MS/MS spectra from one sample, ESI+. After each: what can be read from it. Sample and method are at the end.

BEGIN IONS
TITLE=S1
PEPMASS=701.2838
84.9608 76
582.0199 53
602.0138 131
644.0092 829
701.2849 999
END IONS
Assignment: Best ion formula, uncertain: C27H50NaO19+. This ion alone may not settle the call. Eluted at 1.5 min.

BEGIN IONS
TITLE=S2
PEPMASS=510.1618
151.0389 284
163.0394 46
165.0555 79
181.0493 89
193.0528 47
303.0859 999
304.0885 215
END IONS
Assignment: C23H28NO12+; most likely C23H24O12 as [M+NH4]+. No structure assigned. Eluted at 1.6 min.
Fragment ions: 303.0859 = C16H15O6+ | 181.0493 = C9H9O4+ | 165.0555 = C9H9O3+ | 163.0394 = C9H7O3+ | 151.0389 = C8H7O3+

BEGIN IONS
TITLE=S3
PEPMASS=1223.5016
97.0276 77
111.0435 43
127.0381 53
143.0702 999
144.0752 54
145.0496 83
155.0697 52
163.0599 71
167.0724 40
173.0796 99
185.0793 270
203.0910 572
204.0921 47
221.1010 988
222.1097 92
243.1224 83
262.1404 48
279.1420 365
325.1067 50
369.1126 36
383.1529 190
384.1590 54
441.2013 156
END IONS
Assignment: Small ions: 145.0496 C6H9O4+, 143.0702 C7H11O3+. Eluted at 2.8 min.

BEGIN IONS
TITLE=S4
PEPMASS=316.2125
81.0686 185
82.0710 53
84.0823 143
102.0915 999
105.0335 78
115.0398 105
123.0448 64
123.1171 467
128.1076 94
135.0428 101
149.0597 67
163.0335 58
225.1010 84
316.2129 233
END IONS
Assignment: C16H30NO5+; most likely C16H29NO5 as [M+H]+. No structure assigned. Eluted at 3.0 min.
Fragment ions: 316.2129 = precursor | 149.0597 = C9H9O2+ | 128.1076 = C7H14NO+ | 123.1171 = C9H15+ | 123.0448 = C7H7O2+ | 115.0398 = C5H7O3+ | 105.0335 = C7H5O+ | 102.0915 = C5H12NO+
Structure candidates for C16H29NO5 [M+H]+, most likely first: COC(=O)CCC(=O)OCCN1C(C)(C)CC(O)CC1(C)C (21%) | COC(=O)CCC(=O)OC1CC(C)(C)N(CCO)C(C)(C)C1 (in silico) (6%) | other (73%)

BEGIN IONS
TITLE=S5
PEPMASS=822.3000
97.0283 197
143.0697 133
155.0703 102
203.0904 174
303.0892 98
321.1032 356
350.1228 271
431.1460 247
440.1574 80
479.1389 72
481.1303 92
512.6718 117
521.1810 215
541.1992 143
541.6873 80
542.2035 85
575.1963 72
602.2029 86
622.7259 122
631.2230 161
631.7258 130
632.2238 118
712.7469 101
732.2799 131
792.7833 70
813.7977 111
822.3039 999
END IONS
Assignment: Small ions: 155.0703 C8H11O3+, 97.0283 C5H5O2+. Eluted at 3.0 min.

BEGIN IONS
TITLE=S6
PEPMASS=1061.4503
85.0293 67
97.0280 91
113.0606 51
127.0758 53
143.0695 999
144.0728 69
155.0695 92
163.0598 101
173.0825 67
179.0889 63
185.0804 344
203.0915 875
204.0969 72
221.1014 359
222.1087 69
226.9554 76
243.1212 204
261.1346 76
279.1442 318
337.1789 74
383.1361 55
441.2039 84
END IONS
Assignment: Small ions: 173.0825 C9H9N4+, 127.0758 C7H11O2+. Eluted at 3.0 min.

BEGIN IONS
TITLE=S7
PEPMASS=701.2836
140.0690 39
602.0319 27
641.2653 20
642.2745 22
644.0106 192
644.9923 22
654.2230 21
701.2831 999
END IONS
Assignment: Best ion formula, uncertain: C27H50NaO19+. This ion alone may not settle the call. Eluted at 3.0 min.

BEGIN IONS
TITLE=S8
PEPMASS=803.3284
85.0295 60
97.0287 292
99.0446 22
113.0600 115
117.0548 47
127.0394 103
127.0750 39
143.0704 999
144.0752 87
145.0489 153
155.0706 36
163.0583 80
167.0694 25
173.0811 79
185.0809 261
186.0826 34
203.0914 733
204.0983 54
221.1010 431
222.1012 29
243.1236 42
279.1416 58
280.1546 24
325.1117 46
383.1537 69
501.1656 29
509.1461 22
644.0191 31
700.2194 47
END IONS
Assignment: Small ions: 173.0811 C8H13O4+, 143.0704 C7H11O3+, 127.0394 C6H7O3+, 113.0600 C6H9O2+, 97.0287 C5H5O2+. Eluted at 3.0 min.

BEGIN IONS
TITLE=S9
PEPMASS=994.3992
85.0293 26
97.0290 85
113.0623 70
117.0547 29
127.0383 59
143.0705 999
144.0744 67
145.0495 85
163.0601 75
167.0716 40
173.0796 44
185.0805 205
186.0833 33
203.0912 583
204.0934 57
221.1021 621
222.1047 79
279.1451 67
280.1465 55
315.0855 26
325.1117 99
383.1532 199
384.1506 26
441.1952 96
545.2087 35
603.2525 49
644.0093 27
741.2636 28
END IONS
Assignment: Small ions: 143.0705 C7H11O3+, 97.0290 C5H5O2+. Eluted at 3.1 min.

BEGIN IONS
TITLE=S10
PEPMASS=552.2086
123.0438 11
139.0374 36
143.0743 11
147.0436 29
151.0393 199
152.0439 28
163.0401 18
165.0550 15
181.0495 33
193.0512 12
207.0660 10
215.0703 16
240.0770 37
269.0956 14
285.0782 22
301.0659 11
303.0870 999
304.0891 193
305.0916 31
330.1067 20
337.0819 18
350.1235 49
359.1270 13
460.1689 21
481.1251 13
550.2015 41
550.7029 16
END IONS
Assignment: Best ion formula, uncertain: C26H34NO12+. Eluted at 3.1 min.
Fragment ions: 350.1235 = C17H20NO7+ | 303.0870 = C16H15O6+ | 151.0393 = C8H7O3+

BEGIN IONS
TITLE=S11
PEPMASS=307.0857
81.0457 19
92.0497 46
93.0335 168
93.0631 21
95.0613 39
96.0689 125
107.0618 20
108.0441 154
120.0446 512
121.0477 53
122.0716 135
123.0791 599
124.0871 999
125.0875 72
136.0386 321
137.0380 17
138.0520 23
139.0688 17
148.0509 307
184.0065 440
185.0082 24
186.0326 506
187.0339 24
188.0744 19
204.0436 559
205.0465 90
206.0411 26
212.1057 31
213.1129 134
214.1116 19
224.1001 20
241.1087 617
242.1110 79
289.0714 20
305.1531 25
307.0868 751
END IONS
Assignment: Likely Cc1cc(C)nc(NS(=O)(=O)c2ccc(NC=O)cc2)n1 (C13H14N4O3S, [M+H]+). Class: Benzene and substituted derivatives. Eluted at 3.3 min.
Fragment ions: 307.0868 = precursor | 241.1087 = C13H13N4O+ (H2O2S lost) | 213.1129 = C12H13N4+ (CH2O3S lost) | 204.0436 = C6H10N3O3S+ | 186.0326 = C6H8N3O2S+ from *S(=O)(=O)Nc1nc(C)cc(C)n1 | 184.0065 = C7H6NO3S+ from *S(=O)(=O)c1ccc(NC=O)cc1 | 148.0509 = C7H6N3O+ | 136.0386 = C7H6NO2+ | 124.0871 = C6H10N3+ from *Nc1nc(C)cc(C)n1 | 123.0791 = C6H9N3+• | 122.0716 = C6H8N3+ from *Nc1nc(C)cc(C)n1 | 120.0446 = C7H6NO+ from *c1ccc(NC=O)cc1 | 108.0441 = C6H6NO+ | 93.0335 = C6H5O+ | 92.0497 = C6H6N+
Structure candidates for C13H14N4O3S [M+H]+, most likely first: Cc1cc(C)nc(NS(=O)(=O)c2ccc(NC=O)cc2)n1 (72%) | other (28%)

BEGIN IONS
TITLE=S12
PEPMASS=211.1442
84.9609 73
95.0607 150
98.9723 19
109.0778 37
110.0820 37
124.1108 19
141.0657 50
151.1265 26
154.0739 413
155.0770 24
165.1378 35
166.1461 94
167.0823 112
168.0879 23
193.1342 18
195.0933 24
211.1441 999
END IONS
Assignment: C11H19N2O2+; most likely C11H18N2O2 as [M+H]+. No structure assigned. Eluted at 3.3 min.
Fragment ions: 211.1441 = precursor | 193.1342 = C11H17N2O+ (H2O lost) | 167.0823 = C8H11N2O2+ (C3H8 lost) | 165.1378 = C10H17N2+ (CH2O2 lost) | 154.0739 = C7H10N2O2+• | 141.0657 = C6H9N2O2+ (C5H10 lost) | 95.0607 = C5H7N2+

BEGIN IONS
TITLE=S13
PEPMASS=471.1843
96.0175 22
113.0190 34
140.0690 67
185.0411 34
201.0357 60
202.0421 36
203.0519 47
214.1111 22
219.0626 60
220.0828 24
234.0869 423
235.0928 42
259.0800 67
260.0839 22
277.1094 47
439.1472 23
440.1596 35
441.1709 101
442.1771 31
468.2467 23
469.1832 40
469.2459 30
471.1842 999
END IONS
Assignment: C20H32NaO11+; most likely C20H32O11 as [M+Na]+. No structure assigned. This scan alone may not settle the call. Eluted at 3.4 min.
Fragment ions: 471.1842 = precursor | 259.0800 = C9H16NaO7+ | 234.0869 = C11H15NaO4+• | 219.0626 = C10H12NaO4+ | 203.0519 = C6H12NaO6+
Structure candidates for C20H32O11 [M+Na]+, most likely first: COc1cc(OC(CO)COC2OC(CO)C(O)C(O)C2O)c(OC)cc1CCCO (25%) | COc1cc(CCCO)cc(OC)c1OC(CO)COC1OC(CO)C(O)C(O)C1O (in silico) (11%) | other (64%)

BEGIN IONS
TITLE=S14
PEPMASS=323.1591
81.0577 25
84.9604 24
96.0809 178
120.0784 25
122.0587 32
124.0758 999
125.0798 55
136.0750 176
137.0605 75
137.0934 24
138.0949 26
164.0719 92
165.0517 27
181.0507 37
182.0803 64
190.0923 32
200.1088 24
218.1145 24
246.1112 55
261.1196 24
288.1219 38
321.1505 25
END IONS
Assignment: Small ions: 124.0758 C7H10NO+, 96.0809 C6H10N+. Eluted at 3.5 min.

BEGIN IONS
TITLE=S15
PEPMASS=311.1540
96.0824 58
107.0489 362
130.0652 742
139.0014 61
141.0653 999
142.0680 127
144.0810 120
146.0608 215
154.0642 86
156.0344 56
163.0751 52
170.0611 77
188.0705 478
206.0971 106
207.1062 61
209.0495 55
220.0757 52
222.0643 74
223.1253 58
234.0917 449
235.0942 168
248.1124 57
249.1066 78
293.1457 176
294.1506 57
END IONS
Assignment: Formula candidates: C14H23N4O2S+ (score 0.74, explains 61%). Top candidate: [M+H]+ of C14H22N4O2S. If C14H23N4O2S+: main product ions: 249.1066 C13H17N2OS+, 209.0495 C8H9N4OS+, 188.0705 C11H10NO2+, 170.0611 C11H8NO+, 163.0751 C10H11O2+, 154.0642 C3H12N3O2S+, 146.0608 C9H8NO+, 144.0810 C10H10N+, 141.0653 C6H9N2O2+, 130.0652 C9H8N+, 107.0489 C7H7O+. Eluted at 3.6 min.

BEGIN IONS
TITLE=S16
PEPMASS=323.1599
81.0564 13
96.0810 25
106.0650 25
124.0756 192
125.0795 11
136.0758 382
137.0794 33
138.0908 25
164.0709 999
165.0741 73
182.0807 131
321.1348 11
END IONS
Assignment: Best ion formula, uncertain: C16H23N2O5+. Eluted at 3.8 min.
Fragment ions: 182.0807 = C9H12NO3+ | 164.0709 = C9H10NO2+ | 136.0758 = C8H10NO+ | 124.0756 = C7H10NO+

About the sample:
Organism or sample type: Homo sapiens
Instrument: maXis
Study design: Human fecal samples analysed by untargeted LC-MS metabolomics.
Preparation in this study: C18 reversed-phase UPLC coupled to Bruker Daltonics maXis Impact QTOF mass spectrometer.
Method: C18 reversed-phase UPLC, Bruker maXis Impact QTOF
Material: feces
Study: ONR - Human- QTOF
Keywords: human, fecal
Accession: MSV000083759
